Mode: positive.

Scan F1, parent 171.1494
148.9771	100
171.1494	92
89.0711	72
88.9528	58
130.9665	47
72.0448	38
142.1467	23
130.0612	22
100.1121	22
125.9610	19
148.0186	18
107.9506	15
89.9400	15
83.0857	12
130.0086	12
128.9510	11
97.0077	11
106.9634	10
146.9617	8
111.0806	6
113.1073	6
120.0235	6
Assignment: C9H19N2O+; most likely C9H18N2O as [M+H]+. No structure assigned. Much of the strong signal is not assigned to this ion. Observed at 2.5 min.

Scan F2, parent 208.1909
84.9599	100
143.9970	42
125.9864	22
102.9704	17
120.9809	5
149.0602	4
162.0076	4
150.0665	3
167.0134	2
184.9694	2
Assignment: Best ion formula, uncertain: C10H26NO3+. This spectrum alone may not be enough to confirm it. Much of the strong signal is not assigned to this ion. Observed at 2.6 min.

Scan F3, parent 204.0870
138.0550	100	C7H8NO2+
126.0550	90	C6H8NO2+
139.9825	57
84.0446	43	C4H6NO+
84.9598	26
144.0661	24	C6H10NO3+
162.0074	22
60.0450	11	C2H6NO+
204.0885	9	C8H14NO5+ (precursor)
186.0764	8	C8H12NO4+
163.9407	8
143.9977	6
187.0965	6
123.0803	6
168.0669	6
98.0600	6	C5H8NO+
69.0340	6	C4H5O+
177.0190	6
109.0288	5	C6H5O2+
113.9634	5
185.0258	5
60.8909	4
Assignment: [M+H-H2O]+ of C8H15NO6; a weak lead is N-acetylglucosamine, CC(=O)NC1C(O)OC(CO)C(O)C1O or something close to it. Class: Organooxygen compounds. Observed at 2.6 min.
Ranked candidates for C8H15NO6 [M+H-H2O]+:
  N-acetylglucosamine, CC(=O)NC1C(O)OC(CO)C(O)C1O (26%)
  N-Acetyl-D-Mannosamine, CC(=O)NC(C=O)C(O)C(O)C(O)CO (6%)
  other (68%)

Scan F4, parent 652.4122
89.0598	100	C4H9O2+ (piece *CCOCCO)
133.0860	71	C6H13O3+ (piece *CCOCCOCCO)
177.1121	19	C8H17O4+ (piece *CCOCCOCCOCCO)
87.0443	11	C4H7O2+
90.0633	6
499.9000	5
586.5653	5
458.1643	5
Assignment: [M+NH4]+ of C28H58O15, probably HO-PEG14-OH, OCCOCCOCCOCCOCCOCCOCCOCCOCCOCCOCCOCCOCCOCCO. Class: Organooxygen compounds. Observed at 2.6 min.
Ranked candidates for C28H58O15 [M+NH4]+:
  HO-PEG14-OH, OCCOCCOCCOCCOCCOCCOCCOCCOCCOCCOCCOCCOCCOCCO (85%)
  other (15%)

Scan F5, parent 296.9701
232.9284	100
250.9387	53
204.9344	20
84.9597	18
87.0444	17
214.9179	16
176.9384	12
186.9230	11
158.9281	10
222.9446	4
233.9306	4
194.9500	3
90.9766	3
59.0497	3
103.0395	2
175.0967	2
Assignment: Reads as inorganic or metal-containing ion. Observed at 2.7 min.

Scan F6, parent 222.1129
222.1129	100	C12H16NO3+ (precursor)
178.1227	48	C11H16NO+
58.0657	44	C3H8N+
119.0493	43	C8H7O+
90.9767	37
73.0288	24	C3H5O2+
163.0394	21	C9H7O3+
199.9968	14
91.0543	14	C7H7+
176.9813	12
89.0597	12
135.0442	8	C8H7O2+
149.0237	7	C8H5O3+
179.1266	4
133.0651	3	C9H9O+
174.9853	3
164.0427	3
120.0526	3
84.9599	2
200.1683	2
133.0864	2
88.9052	1
Assignment: Best ion formula, uncertain: C12H16NO3+. Observed at 2.7 min.

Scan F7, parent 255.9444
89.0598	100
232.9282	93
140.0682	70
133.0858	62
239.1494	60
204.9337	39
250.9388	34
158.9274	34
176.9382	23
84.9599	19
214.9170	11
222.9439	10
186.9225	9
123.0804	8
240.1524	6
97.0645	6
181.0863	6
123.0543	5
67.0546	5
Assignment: Reads as inorganic or metal-containing ion. Observed at 2.7 min.

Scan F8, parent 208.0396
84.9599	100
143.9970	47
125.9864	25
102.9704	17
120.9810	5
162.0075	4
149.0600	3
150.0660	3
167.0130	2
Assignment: Reads as calcium adduct ion (CaC7H10N3O2+). Observed at 2.7 min.

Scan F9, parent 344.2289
89.0599	100	C4H9O2+ (piece *CCOCCO)
133.0861	59	C6H13O3+ (piece *CCOCCOCCO)
327.2018	33	C14H31O8+
163.0755	24	C10H11O2+
105.0337	16	C7H5O+
177.1121	14	C8H17O4+ (piece *CCOCCOCCOCCO)
134.0891	8
87.0442	4	C4H7O2+
164.0789	3
132.0135	2
136.8944	2
302.8900	2
Assignment: [M+NH4]+ of C14H30O8, probably heptaethylene glycol, OCCOCCOCCOCCOCCOCCOCCO. Class: Organooxygen compounds. Observed at 2.7 min.
Ranked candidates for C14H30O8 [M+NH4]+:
  heptaethylene glycol, OCCOCCOCCOCCOCCOCCOCCO (87%)
  other (13%)

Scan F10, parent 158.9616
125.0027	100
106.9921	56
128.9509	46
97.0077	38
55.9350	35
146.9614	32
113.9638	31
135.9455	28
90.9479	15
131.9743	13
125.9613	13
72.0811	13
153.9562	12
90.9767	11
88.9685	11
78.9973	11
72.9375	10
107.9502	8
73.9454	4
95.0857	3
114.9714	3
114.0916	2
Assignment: Reads as inorganic or metal-containing ion. Observed at 2.7 min.

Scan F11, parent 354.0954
354.0955	100	C17H17NNaO6+ (precursor)
336.0836	55	C17H15NNaO5+
89.0598	37	C4H9O2+
73.0288	25	C3H5O2+
133.0859	15
337.0865	11
308.8993	4
90.9767	4
177.9842	3
212.8256	3
53.0368	2
Assignment: C17H17NNaO6+; most likely C17H17NO6 as [M+Na]+. No structure assigned. Observed at 2.8 min.

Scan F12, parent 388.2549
89.0599	100	C4H9O2+ (piece *CCOCCO)
133.0860	62	C6H13O3+ (piece *CCOCCOCCO)
371.2293	23	C16H35O9+
177.1122	18	C8H17O4+ (piece *CCOCCOCCOCCO)
74.0966	4
372.2320	4
261.1298	4
90.0632	4
87.0441	4
203.9111	3
130.8292	3
Assignment: [M+NH4]+ of C16H34O9, probably Octaethylene glycol, OCCOCCOCCOCCOCCOCCOCCOCCO. Class: Organooxygen compounds. Observed at 2.8 min.
Ranked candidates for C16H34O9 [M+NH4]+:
  Octaethylene glycol, OCCOCCOCCOCCOCCOCCOCCOCCO (90%)
  other (10%)

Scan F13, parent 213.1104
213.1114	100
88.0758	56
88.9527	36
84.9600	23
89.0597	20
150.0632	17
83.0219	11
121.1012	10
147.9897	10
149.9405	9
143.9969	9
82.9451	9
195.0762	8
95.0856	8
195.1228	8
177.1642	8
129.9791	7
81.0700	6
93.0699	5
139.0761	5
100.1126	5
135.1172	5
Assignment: Best ion formula, uncertain: C9H18NaO4+. A better scan would help confirm this. Observed at 2.8 min.

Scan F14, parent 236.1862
179.1068	100
86.0966	67
57.0704	44	C4H9+
177.0545	42
179.0708	40
170.9584	31
87.0442	29	C4H7O2+
58.0658	26
126.1281	26
95.0858	23	C7H11+
101.0595	22	C5H9O2+
137.0963	19	C9H13O+
69.0707	15	C5H9+
Assignment: Best ion formula, uncertain: C11H26NO4+. This spectrum alone may not be enough to confirm it. Observed at 2.8 min.

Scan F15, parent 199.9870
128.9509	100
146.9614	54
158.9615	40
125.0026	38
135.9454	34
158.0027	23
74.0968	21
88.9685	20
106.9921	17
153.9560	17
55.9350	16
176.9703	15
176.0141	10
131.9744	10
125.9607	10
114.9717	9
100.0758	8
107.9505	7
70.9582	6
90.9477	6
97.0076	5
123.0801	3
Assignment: Reads as iron adduct ion (FeC5H8N2O3+). Observed at 2.8 min.

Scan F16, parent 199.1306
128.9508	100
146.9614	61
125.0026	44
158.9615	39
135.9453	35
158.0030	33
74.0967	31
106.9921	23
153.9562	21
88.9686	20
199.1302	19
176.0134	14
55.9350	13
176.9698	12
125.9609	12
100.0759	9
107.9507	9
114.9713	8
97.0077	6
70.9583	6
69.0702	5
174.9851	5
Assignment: Best ion formula, uncertain: C9H20NaO3+. Another ion of the same compound would help confirm this. Much of the strong signal is not assigned to this ion. Observed at 2.8 min.

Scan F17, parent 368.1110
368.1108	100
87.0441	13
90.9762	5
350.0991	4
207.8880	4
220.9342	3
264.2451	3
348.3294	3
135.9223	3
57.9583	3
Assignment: Best ion formula, uncertain: C18H19NNaO6+. A better scan would help confirm this. Observed at 2.9 min.

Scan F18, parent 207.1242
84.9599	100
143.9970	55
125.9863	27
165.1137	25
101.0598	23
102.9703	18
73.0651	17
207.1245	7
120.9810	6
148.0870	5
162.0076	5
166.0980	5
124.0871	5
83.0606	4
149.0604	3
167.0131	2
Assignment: Composition C10H15N4O+; not identified further. Another ion of the same compound would help confirm this. Much of the strong signal is not assigned to this ion. Observed at 2.9 min.

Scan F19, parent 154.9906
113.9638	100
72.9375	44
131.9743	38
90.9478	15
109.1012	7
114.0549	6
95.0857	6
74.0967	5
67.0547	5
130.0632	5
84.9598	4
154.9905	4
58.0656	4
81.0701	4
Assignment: Reads as inorganic or metal-containing ion. Observed at 2.9 min.

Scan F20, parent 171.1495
171.1494	100	C9H19N2O+ (precursor)
89.0711	76	C3H9N2O+
148.9772	51
72.0447	40	C3H6NO+
88.9527	30
130.9666	24
130.0612	19
142.1467	17
83.0858	16	C6H11+
100.1122	13	C6H14N+
148.0182	11
125.9611	10
89.9400	9
107.9506	7
106.9633	7
130.0083	7
97.0075	6
55.0548	6	C4H7+
128.9509	5
69.0703	5	C5H9+
146.9617	4
84.9599	4
Assignment: C9H19N2O+; most likely C9H18N2O as [M+H]+. No structure assigned. Observed at 2.9 min.
Ranked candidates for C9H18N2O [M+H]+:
  3-Cyclohexyl-1,1-dimethylurea, CN(C)C(=O)NC1CCCCC1 (32%)
  1-Cyclohexyl-3-ethylurea, CCNC(=O)NC1CCCCC1 (4%)
  other (64%)

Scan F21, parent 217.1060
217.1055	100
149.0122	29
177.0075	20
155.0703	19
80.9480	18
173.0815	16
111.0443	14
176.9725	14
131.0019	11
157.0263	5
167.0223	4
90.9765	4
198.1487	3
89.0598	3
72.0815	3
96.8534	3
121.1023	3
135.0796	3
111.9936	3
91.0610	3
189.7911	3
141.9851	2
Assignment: Fragments with one fitting formula: 89.0598 C4H9O2+, 72.0815 C4H10N+. Observed at 2.9 min.

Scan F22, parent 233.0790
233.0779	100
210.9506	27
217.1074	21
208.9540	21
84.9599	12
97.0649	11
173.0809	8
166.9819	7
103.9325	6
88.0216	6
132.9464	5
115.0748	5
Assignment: Best ion formula, uncertain: C11H14NaO4+. A better scan would help confirm this. Observed at 2.9 min.

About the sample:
Instrument: Q Exactive
Sample: run type: blank; method: C18 UHPLC, Q Exactive, positive mode
Dataset: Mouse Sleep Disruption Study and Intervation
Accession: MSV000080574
